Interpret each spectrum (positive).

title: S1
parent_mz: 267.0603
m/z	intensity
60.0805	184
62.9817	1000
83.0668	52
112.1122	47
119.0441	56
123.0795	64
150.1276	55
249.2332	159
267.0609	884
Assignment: By mass alone: 60.0805 C3H10N+. Formula: undetermined. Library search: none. The spectrum may be mixed. Eluted at 0.8 min. CE 30.

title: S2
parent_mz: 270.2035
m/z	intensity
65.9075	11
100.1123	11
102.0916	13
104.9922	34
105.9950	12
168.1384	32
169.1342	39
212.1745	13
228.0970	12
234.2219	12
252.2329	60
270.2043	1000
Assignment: By mass alone: 102.0916 C5H12NO+, 100.1123 C6H14N+. Formula: undetermined. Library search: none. Eluted at 0.8 min. CE 30.

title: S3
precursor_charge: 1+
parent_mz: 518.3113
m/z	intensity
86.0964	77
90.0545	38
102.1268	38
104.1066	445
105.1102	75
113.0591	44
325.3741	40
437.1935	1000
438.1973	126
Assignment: By mass alone: 104.1066 C5H14NO+, 86.0964 C5H12N+. Formula: undetermined. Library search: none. Eluted at 0.8 min. CE 30.

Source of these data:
Organism or sample type: Caenorhabditis elegans
MS platform: Thermo Orbitrap ID-X Tribrid
Time: day 1 adult
Medium: NGM plates with OP50, 51 mM NaCl
Genotype: osm-8(dr170) mutant
Material: whole worms (day 1 adults)
Method: positive mode lipidomics, C18
Run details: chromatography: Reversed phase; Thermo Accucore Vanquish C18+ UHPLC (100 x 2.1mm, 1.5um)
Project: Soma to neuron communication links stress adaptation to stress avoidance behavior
